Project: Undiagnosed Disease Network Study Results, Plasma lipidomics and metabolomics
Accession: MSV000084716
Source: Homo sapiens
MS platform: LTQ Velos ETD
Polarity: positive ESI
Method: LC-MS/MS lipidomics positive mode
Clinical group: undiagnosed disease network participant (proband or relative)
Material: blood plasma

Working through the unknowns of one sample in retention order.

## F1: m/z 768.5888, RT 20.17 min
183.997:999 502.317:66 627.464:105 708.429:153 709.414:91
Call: Tentative composition C44H83NO7P+. Much of the strong signal is not assigned to this ion.

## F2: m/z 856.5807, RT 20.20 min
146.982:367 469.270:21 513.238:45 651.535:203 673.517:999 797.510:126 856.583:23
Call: A weak lead: PC 40:6, C48H84NO8P, [M+Na]+. Confidence 0.61.
Fragment ions: m/z 856.583 C48H84NNaO8P+ precursor; m/z 797.510 C45H75NaO8P+ loss of C3H9N; m/z 651.535 C43H71O4+; m/z 513.238 C27H39NaO6P+; m/z 146.982 C2H5NaO4P+

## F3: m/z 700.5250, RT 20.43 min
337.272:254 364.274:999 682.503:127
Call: Composition C39H75NO7P+; not identified further. A better scan would help confirm this. Confidence 0.97.

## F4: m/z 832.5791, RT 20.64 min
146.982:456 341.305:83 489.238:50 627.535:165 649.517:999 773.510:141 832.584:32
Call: A weak lead: PC 38:4, C46H84NO8P, [M+Na]+. Confidence 0.50.
Fragment ions: m/z 832.584 C46H84NNaO8P+ precursor; m/z 773.510 C43H75NaO8P+ loss of C3H9N; m/z 627.535 C41H71O4+; m/z 489.238 C25H39NaO6P+; m/z 341.305 C21H41O3+; m/z 146.982 C2H5NaO4P+

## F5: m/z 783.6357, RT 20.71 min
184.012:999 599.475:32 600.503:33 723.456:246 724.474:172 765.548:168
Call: Tentative composition C45H88N2O6P+. A better scan would help confirm this.

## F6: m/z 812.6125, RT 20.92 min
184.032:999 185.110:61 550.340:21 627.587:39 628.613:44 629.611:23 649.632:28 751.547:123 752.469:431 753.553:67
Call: Composition C46H87NO8P+; not identified further. A better scan would help confirm this.

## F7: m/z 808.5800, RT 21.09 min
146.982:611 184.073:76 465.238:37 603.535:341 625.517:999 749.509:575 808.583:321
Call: Tentative composition C44H84NNaO8P+. Class: Glycerophospholipids. Confidence 0.64.
Fragment ions: m/z 808.583 C44H84NNaO8P+ precursor; m/z 749.509 C41H75NaO8P+ loss of C3H9N; m/z 603.535 C39H71O4+; m/z 146.982 C2H5NaO4P+

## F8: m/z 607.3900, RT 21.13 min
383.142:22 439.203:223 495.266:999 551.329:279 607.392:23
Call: Likely formula C38H55O4P ([M+H]+, ion C38H56O4P+). Confidence 0.88.
Fragment ions: m/z 607.392 C38H56O4P+ precursor; m/z 551.329 C34H48O4P+ loss of C4H8; m/z 495.266 C30H40O4P+ loss of C8H16; m/z 439.203 C26H32O4P+ loss of C12H24
Chance of each structure for C38H55O4P [M+H]+: 0.16 CC(C)(C)c1ccc(OP(=O)(Oc2ccc(C(C)(C)C)cc2C(C)(C)C)Oc2ccc(C(C)(C)C)cc2C(C)(C)C)cc1 (in silico); 0.04 (2-tert-butylphenyl) bis(2,4-ditert-butylphenyl) phosphate, CC(C)(C)c1ccc(OP(=O)(Oc2ccccc2C(C)(C)C)Oc2ccc(C(C)(C)C)cc2C(C)(C)C)c(C(C)(C)C)c1; 0.80 other

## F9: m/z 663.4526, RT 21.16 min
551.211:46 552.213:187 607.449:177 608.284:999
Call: Composition C42H64O4P+; not identified further. A better scan would help confirm this. Much of the strong signal is not assigned to this ion.

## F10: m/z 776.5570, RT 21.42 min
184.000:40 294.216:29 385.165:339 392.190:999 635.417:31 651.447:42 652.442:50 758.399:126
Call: Composition C45H79NO7P+; not identified further. A better scan would help confirm this. Confidence 0.98.

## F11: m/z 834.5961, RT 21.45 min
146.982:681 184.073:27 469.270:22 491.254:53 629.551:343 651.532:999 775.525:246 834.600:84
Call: Tentative composition C46H86NNaO8P+. Class: Glycerophospholipids. Confidence 0.59.
Fragment ions: m/z 834.600 C46H86NNaO8P+ precursor; m/z 775.525 C43H77NaO8P+ loss of C3H9N; m/z 629.551 C41H73O4+; m/z 491.254 C25H41NaO6P+; m/z 146.982 C2H5NaO4P+

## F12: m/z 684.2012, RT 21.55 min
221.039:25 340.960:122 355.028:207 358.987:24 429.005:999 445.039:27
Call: Likely siloxane background ion. A better scan would help confirm this. Confidence 0.93.

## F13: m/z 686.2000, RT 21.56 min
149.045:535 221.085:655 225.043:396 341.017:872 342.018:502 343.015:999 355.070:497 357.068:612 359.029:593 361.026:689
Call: Small ions: 149.045 C5H9O5+.

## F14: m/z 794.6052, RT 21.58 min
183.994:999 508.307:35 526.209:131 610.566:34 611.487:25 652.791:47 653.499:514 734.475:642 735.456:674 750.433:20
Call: Tentative composition C46H85NO7P+. A better scan would help confirm this. Much of the strong signal is not assigned to this ion.

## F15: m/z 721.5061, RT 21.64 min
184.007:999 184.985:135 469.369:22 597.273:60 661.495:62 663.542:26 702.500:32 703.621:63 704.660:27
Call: Tentative composition C38H73O12+. A better scan would help confirm this. Much of the strong signal is not assigned to this ion.

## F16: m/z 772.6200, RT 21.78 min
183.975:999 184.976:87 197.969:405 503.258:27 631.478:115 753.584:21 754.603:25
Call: Tentative composition C44H87NO7P+. A better scan would help confirm this.

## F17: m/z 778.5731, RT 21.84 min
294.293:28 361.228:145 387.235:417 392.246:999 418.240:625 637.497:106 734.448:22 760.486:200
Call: Tentative composition C45H81NO7P+. A better scan would help confirm this.

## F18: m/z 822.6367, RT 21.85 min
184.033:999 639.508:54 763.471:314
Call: Tentative composition C48H89NO7P+. A better scan would help confirm this.

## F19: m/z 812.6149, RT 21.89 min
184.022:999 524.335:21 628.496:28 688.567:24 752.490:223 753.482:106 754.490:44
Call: Tentative composition C46H87NO8P+. A better scan would help confirm this.

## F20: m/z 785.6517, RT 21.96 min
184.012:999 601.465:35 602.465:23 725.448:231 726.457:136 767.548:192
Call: Tentative composition C45H90N2O6P+.

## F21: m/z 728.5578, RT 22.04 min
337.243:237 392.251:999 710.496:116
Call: Likely formula C41H78NO7P ([M+H]+, ion C41H79NO7P+). A better scan would help confirm this. Confidence 0.93.

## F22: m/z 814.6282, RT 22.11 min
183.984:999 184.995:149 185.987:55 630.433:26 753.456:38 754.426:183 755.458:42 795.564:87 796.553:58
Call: Tentative composition C46H89NO8P+. A better scan would help confirm this. Much of the strong signal is not assigned to this ion.

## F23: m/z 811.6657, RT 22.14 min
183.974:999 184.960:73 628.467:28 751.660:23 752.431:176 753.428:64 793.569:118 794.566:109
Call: Tentative composition C47H92N2O6P+. Another ion of the same compound would help confirm this.

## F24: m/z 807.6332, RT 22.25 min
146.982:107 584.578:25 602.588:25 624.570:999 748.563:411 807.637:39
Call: A weak lead: SM 40:2;O2, C45H89N2O6P, [M+Na]+. Confidence 0.51.
Fragment ions: m/z 807.637 C45H89N2NaO6P+ precursor; m/z 748.563 C42H80NNaO6P+ loss of C3H9N; m/z 146.982 C2H5NaO4P+

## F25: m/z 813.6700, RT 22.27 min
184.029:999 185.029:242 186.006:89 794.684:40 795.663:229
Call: Tentative composition C45H93N2NaO6P+. What was isolated is the M+2 isotope of that ion. Confidence 0.55.

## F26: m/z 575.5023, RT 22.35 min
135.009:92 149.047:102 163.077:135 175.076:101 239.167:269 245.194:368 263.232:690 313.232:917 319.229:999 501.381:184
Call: Composition C37H67O4+; not identified further. A better scan would help confirm this. Much of the strong signal is not assigned to this ion.

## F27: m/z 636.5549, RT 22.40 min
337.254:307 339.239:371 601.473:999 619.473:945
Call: Tentative composition C39H74NO5+. A better scan would help confirm this. Much of the strong signal is not assigned to this ion.

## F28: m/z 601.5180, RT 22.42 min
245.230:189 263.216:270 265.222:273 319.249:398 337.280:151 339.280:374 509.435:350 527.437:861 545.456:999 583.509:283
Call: Tentative composition C39H69O4+. Much of the strong signal is not assigned to this ion.

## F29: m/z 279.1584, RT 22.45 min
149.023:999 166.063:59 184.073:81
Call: [M+H]+ of C16H22O4; a weak lead is Dibutyl phthalate, CCCCOC(=O)c1ccccc1C(=O)OCCCC or something close to it. Confidence 0.51.
Fragment ions: m/z 149.023 C8H5O3+ loss of C8H18O
Chance of each structure for C16H22O4 [M+H]+: 0.51 Dibutyl phthalate, CCCCOC(=O)c1ccccc1C(=O)OCCCC; 0.07 Diisobutyl phthalate, CC(C)COC(=O)c1ccccc1C(=O)OCC(C)C; 0.05 MEHP, CCCCC(CC)COC(=O)c1ccccc1C(=O)O; 0.37 other

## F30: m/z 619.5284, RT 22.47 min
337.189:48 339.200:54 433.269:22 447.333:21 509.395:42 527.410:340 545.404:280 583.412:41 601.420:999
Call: Composition C39H71O5+; not identified further. A better scan would help confirm this. Much of the strong signal is not assigned to this ion.
